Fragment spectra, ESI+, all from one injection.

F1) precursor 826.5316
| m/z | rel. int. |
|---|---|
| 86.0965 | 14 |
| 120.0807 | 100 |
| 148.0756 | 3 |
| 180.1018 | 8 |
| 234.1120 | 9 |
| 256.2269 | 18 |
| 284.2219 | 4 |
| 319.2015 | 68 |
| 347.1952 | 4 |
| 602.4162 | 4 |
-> Fragments with one fitting formula: 120.0807 C8H10N+, 86.0965 C5H12N+. Often a marker: 120.0807 (phenylalanine immonium); isomers are possible. Retention time: 6.9 min.

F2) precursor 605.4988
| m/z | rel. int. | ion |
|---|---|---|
| 81.0700 | 52 | C6H9+ |
| 83.0856 | 63 | C6H11+ |
| 95.0854 | 58 | C7H11+ |
| 97.1012 | 100 | C7H13+ |
| 109.1011 | 44 | C8H13+ |
| 111.1168 | 57 | C8H15+ |
| 123.1166 | 26 | C9H15+ |
| 125.1324 | 23 | C9H17+ |
| 137.1325 | 16 | C10H17+ |
| 407.4243 | 53 | C28H55O+ |
-> [M+H]+ of C34H68O8; a weak lead is CC(O)CCCCCCCCCCCCCCCCCCCCCCCC(O)CCOC1OC(CO)C(O)C(O)C1O or something close to it. Class: Fatty Acyls. Retention time: 7.2 min.
Chance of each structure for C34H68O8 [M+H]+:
  CC(O)CCCCCCCCCCCCCCCCCCCCCCCC(O)CCOC1OC(CO)C(O)C(O)C1O 0.65
  CC(CCCCCCCCCCCCCCCCCCCCCCCC(O)CCO)OC1OC(CO)C(O)C(O)C1O (in silico) 0.03
  none of these 0.32

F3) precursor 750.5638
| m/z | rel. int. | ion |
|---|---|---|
| 84.0555 | 7 | C3H6N3+ |
| 120.0808 | 22 | C8H10N+ |
| 121.0841 | 4 |  |
| 126.0662 | 10 | C5H8N3O+ |
| 186.0874 | 5 | C7H12N3O3+ |
| 188.1432 | 8 | C13H18N+ |
| 204.0980 | 23 | C7H14N3O4+ |
| 319.2022 | 3 | C18H27N2O3+ |
| 722.4547 | 5 |  |
| 750.5616 | 100 | C42H76N3O8+ (precursor) |
-> [M+H]+ of C42H75N3O8; best candidate, uncertain: bacteriohopane-,32,33,34-triol-35-cyclitolguanine, CC(CCC(O)C(O)C(O)COC1C(N=C(N)N)C(O)C(O)C1(O)CO)C1CCC2(C)C1CCC1(C)C2CCC2C3(C)CCCC(C)(C)C3CCC21C. Class: Prenol lipids. A better scan would help confirm this. Retention time: 6.9 min.
Chance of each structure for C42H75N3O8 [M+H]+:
  bacteriohopane-,32,33,34-triol-35-cyclitolguanine, CC(CCC(O)C(O)C(O)COC1C(N=C(N)N)C(O)C(O)C1(O)CO)C1CCC2(C)C1CCC1(C)C2CCC2C3(C)CCCC(C)(C)C3CCC21C 0.69
  none of these 0.31

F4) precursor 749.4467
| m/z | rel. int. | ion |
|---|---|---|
| 86.0964 | 13 | C5H12N+ |
| 120.0807 | 100 | C8H10N+ |
| 188.1432 | 54 | C13H18N+ |
| 228.1956 | 9 | C13H26NO2+ |
| 302.1749 | 8 | C18H24NO3+ |
| 319.2014 | 26 | C18H27N2O3+ |
| 375.2639 | 15 | C22H35N2O3+ |
| 387.2641 | 10 | C23H35N2O3+ |
| 415.2586 | 10 | C24H35N2O4+ |
| 721.4523 | 20 | C41H61N4O7+ (loss of CO) |
-> Ion C42H61N4O8+, likely [M+H]+ of C42H60N4O8; structure open. A better scan would help confirm this. Retention time: 6.9 min.

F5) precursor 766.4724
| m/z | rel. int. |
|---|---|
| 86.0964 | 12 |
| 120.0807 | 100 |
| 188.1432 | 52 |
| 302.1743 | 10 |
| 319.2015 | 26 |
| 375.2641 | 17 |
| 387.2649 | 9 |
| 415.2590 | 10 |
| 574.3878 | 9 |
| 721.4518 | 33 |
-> Neutral losses: CH3NO to 721.4518. Fragments with one fitting formula: 120.0807 C8H10N+, 86.0964 C5H12N+. Often a marker: 120.0807 (phenylalanine immonium); isomers are possible. Retention time: 6.9 min.

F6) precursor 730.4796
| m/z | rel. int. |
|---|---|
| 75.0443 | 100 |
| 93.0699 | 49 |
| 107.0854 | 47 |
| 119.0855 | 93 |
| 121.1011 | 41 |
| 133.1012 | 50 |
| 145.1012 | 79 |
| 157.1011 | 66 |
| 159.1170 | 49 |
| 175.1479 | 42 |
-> Fragments with one fitting formula: 159.1170 C12H15+, 157.1011 C12H13+, 145.1012 C11H13+, 133.1012 C10H13+, 121.1011 C9H13+, 119.0855 C9H11+, 107.0854 C8H11+, 93.0699 C7H9+, 75.0443 C3H7O2+. Formula candidates: C42H69NO7P+, score 0.40. Retention time: 6.9 min.

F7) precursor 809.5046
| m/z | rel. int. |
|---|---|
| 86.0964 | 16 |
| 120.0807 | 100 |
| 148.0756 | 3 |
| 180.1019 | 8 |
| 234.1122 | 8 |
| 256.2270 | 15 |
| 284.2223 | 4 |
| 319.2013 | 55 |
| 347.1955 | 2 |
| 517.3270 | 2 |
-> Fragments with one fitting formula: 120.0807 C8H10N+, 86.0964 C5H12N+. Often a marker: 120.0807 (phenylalanine immonium), 86.0964 (leucine or isoleucine immonium); isomers are possible. Retention time: 6.9 min.

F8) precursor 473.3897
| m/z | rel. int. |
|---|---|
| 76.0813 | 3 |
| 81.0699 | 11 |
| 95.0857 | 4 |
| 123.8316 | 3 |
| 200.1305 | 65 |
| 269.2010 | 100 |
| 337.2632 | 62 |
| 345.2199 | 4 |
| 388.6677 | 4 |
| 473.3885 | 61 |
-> Formula candidates: C33H49N2+, score 0.78. If C33H49N2+: assigned ions: 337.2632 C23H33N2+, 269.2010 C18H25N2+, 81.0699 C6H9+. Retention time: 6.9 min.

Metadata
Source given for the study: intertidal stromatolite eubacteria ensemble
MS platform: Q Exactive
Preparation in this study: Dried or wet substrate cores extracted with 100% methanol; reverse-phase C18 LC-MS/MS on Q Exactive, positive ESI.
Extract: methanol (100%)
Method: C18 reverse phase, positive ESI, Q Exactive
Core depth: middle
Setting: Middle of pool
Time: day 1
Material: stromatolite substrate core
Title: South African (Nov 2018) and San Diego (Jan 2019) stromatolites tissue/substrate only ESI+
